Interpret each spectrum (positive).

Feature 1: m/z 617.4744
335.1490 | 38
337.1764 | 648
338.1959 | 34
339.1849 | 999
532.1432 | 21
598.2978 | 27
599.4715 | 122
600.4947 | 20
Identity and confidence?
Tentative composition C36H66NaO6+. A better scan would help confirm this. tR 8.5 min.

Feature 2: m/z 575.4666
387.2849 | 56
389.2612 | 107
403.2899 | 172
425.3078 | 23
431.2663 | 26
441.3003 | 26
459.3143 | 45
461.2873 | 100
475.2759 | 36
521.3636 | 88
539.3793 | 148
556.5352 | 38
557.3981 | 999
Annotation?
Ion formula C36H63O5+; adduct and structure open. A better scan would help confirm this. Some main peaks are unassigned, so the spectrum may be mixed. tR 8.5 min.

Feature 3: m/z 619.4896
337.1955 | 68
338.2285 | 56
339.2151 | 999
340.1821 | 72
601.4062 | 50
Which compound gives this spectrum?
Tentative composition C36H68NaO6+. A better scan would help confirm this. (p = 0.82). tR 8.6 min.
Assigned peaks: 339.2151 C17H32NaO5+

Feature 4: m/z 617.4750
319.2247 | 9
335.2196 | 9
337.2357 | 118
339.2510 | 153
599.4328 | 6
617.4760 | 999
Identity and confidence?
Tentative composition C36H66NaO6+. (p = 0.68). tR 8.7 min.
Assigned peaks: 617.4760 C36H66NaO6+ (precursor) | 339.2510 C18H36NaO4+ | 337.2357 C18H34NaO4+ | 335.2196 C18H32NaO4+ | 319.2247 C18H32NaO3+

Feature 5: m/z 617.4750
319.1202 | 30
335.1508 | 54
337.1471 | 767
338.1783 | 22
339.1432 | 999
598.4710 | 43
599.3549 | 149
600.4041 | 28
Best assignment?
Tentative composition C36H66NaO6+. A better scan would help confirm this. Some main peaks are unassigned, so the spectrum may be mixed. tR 8.7 min.

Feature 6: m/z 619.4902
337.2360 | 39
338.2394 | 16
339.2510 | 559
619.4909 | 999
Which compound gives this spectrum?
Tentative composition C36H68NaO6+. (p = 0.61). tR 8.7 min.
Assigned peaks: 619.4909 C36H68NaO6+ (precursor) | 339.2510 C18H36NaO4+ | 337.2360 C18H34NaO4+

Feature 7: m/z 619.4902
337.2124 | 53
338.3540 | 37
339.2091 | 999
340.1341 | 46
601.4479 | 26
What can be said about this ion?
Tentative composition C36H68NaO6+. tR 8.7 min.

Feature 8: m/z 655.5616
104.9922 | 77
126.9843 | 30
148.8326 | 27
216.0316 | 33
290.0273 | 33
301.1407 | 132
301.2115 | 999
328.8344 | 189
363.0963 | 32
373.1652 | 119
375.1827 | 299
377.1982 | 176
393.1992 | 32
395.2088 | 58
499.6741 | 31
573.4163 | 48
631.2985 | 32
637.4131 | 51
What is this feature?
Tentative composition C38H75N2O6+. A better scan would help confirm this. (p = 0.78). tR 8.7 min.
Assigned peaks: 301.2115 C15H29N2O4+

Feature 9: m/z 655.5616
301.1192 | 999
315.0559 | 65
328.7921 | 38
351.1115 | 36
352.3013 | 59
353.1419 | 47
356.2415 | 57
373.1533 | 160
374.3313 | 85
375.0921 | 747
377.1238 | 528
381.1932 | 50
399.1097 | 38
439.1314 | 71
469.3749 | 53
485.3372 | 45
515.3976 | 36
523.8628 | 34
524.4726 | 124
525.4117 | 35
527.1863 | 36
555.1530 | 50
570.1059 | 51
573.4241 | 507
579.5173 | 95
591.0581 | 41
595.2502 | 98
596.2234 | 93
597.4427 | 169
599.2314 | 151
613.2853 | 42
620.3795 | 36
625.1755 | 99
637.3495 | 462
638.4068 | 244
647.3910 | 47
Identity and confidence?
Tentative composition C38H75N2O6+. A better scan would help confirm this. tR 8.7 min.

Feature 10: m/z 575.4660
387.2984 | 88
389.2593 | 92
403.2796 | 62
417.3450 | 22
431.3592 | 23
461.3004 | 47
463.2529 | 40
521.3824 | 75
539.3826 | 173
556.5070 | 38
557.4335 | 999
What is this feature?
Ion formula C36H63O5+; adduct and structure open. A better scan would help confirm this. Some main peaks are unassigned, so the spectrum may be mixed. tR 8.8 min.

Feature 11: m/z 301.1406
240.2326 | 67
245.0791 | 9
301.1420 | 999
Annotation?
Ion formula C16H22NaO4+; adduct and structure open. A better scan would help confirm this. tR 8.8 min.

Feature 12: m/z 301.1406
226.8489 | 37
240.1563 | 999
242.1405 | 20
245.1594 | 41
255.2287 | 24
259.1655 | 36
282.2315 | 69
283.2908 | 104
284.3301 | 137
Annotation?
Ion formula C16H22NaO4+; adduct and structure open. A better scan would help confirm this. Some main peaks are unassigned, so the spectrum may be mixed. tR 8.8 min.

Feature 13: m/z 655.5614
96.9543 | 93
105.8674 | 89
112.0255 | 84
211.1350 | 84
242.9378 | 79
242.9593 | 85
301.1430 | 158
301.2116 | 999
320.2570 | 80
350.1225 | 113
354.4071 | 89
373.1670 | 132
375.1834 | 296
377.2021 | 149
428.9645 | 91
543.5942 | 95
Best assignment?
Tentative composition C38H75N2O6+. A better scan would help confirm this. (p = 0.78). tR 8.9 min.
Assigned peaks: 301.2116 C15H29N2O4+

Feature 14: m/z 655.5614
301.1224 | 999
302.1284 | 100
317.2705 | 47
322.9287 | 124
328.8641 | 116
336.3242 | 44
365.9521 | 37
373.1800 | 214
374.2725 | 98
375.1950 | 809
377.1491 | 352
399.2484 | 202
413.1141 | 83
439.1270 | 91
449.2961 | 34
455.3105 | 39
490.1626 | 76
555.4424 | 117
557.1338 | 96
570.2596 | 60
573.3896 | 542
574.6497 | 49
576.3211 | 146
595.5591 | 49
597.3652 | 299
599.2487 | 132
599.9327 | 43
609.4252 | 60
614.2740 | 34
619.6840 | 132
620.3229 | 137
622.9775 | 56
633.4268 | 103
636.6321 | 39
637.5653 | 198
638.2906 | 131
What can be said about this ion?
Tentative composition C38H75N2O6+. A better scan would help confirm this. tR 8.9 min.

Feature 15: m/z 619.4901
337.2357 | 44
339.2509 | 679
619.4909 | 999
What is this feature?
Tentative composition C36H68NaO6+. A better scan would help confirm this. (p = 0.86). tR 8.9 min.
Assigned peaks: 619.4909 C36H68NaO6+ (precursor) | 339.2509 C18H36NaO4+ | 337.2357 C18H34NaO4+

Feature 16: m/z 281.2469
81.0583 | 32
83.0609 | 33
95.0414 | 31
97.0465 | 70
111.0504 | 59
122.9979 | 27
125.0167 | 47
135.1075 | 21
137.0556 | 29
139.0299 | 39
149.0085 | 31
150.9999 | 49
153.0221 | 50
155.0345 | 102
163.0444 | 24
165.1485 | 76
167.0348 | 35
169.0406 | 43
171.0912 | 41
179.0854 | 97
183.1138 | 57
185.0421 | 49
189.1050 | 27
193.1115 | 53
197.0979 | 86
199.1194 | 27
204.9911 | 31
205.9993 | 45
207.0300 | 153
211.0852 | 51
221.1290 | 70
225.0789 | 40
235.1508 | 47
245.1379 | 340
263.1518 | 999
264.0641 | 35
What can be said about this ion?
Ion formula C18H33O2+; adduct and structure open. A better scan would help confirm this. Some main peaks are unassigned, so the spectrum may be mixed. tR 8.9 min.

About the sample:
Organism: Homo sapiens
Acquired on: LTQ Velos ETD
Material: blood plasma
Method: LC-MS/MS lipidomics positive mode
Clinical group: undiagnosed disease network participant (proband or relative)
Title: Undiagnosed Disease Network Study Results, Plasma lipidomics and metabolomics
